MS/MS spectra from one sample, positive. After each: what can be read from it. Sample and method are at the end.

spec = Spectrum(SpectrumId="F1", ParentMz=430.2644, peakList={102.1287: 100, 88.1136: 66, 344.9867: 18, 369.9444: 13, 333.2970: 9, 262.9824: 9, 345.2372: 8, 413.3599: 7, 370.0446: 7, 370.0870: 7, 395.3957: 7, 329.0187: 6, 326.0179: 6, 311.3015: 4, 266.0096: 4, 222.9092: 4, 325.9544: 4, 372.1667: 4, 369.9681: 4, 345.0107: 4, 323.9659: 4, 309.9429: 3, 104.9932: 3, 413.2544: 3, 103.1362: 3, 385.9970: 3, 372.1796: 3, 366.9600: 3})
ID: Fragments with one fitting formula: 102.1287 C6H16N+, 88.1136 C5H14N+. No formula scored well. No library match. Retention time: 683 s.

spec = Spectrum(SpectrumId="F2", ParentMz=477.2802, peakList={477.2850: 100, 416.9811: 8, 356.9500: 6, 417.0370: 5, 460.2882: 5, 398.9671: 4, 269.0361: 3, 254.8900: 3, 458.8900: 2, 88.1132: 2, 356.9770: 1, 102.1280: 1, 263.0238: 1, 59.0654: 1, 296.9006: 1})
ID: Fragments with one fitting formula: 102.1280 C6H16N+, 88.1132 C5H14N+. No formula scored well. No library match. Retention time: 686 s.

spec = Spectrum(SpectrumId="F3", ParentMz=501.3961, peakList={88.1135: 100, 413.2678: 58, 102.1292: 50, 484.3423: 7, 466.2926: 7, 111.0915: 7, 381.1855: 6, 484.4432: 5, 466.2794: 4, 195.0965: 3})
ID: Fragments with one fitting formula: 102.1292 C6H16N+, 88.1135 C5H14N+. No formula scored well. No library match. Retention time: 693 s.

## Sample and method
Study design: Lipidomics of plasma, kidney, sciatic nerve and retina from control (db/m) and diabetic (db/db) mice. The study compares diabetic with control animals within each tissue to look at microvascular complications.
Material: lipid standards
Run type: standard
Project: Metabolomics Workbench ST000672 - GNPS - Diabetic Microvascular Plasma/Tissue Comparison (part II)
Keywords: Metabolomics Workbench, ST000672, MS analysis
